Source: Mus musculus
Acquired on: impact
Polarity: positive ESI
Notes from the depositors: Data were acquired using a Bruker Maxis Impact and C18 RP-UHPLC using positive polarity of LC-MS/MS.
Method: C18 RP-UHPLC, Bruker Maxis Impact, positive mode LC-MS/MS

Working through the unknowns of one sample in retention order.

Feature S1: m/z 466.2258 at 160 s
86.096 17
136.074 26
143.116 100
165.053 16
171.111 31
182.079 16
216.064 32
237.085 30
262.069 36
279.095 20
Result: By mass alone: 86.096 C5H12N+. Commonly read as 86.096 (leucine or isoleucine immonium), though other structures fit.

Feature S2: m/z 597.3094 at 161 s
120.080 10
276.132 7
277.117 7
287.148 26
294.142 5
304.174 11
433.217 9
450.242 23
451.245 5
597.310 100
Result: Not annotated.

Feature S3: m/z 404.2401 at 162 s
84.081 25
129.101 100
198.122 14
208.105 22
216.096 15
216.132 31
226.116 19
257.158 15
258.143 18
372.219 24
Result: By mass alone: 84.081 C5H10N+. Commonly read as 84.081 (lysine or pipecolate immonium), though other structures fit.

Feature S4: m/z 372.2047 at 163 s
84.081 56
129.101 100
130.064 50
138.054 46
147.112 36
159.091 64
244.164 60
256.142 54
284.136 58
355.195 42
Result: By mass alone: 84.081 C5H10N+. Commonly read as 84.081 (lysine or pipecolate immonium), though other structures fit.

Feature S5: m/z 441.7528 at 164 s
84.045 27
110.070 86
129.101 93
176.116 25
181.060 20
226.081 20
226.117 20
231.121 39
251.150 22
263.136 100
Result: Not annotated.

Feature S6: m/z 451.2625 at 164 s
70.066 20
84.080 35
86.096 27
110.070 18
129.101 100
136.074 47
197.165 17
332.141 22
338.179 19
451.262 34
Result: By mass alone: 86.096 C5H12N+, 84.080 C5H10N+. Commonly read as 86.096 (leucine or isoleucine immonium), 84.080 (lysine or pipecolate immonium), though other structures fit.

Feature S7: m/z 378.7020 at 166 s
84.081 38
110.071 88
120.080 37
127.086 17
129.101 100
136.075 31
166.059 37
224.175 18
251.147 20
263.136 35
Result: By mass alone: 127.086 C6H11N2O+, 84.081 C5H10N+. Commonly read as 84.081 (lysine or pipecolate immonium), though other structures fit.

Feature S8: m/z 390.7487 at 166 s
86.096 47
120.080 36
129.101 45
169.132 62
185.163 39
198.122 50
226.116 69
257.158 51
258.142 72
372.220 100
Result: By mass alone: 86.096 C5H12N+. Commonly read as 86.096 (leucine or isoleucine immonium), though other structures fit.

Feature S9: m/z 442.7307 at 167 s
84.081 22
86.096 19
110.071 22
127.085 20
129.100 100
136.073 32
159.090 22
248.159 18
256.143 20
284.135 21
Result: By mass alone: 110.071 C5H8N3+, 86.096 C5H12N+, 84.081 C5H10N+. Commonly read as 110.071 (histidine immonium), 86.096 (leucine or isoleucine immonium), 84.081 (lysine or pipecolate immonium), though other structures fit.

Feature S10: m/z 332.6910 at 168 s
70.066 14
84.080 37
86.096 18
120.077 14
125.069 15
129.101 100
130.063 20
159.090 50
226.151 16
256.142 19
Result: By mass alone: 84.080 C5H10N+. Commonly read as 84.080 (lysine or pipecolate immonium), though other structures fit.

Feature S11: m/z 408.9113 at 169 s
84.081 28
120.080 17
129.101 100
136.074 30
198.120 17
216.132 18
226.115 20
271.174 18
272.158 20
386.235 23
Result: By mass alone: 84.081 C5H10N+. Commonly read as 84.081 (lysine or pipecolate immonium), though other structures fit.

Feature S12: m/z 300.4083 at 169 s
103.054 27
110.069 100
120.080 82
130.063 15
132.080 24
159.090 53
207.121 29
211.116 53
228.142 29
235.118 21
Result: Not annotated.

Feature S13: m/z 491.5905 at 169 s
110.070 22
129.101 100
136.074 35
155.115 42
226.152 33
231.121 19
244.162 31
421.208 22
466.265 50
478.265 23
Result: Unknown.

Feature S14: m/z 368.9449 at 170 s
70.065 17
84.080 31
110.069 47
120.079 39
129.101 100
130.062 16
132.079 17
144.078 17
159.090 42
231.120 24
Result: By mass alone: 84.080 C5H10N+, 70.065 C4H8N+. Commonly read as 84.080 (lysine or pipecolate immonium), 70.065 (proline immonium), though other structures fit.

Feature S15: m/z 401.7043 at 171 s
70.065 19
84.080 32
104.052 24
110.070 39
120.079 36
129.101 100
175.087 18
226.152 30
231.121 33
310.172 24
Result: By mass alone: 84.080 C5H10N+, 70.065 C4H8N+. Commonly read as 84.080 (lysine or pipecolate immonium), 70.065 (proline immonium), though other structures fit.
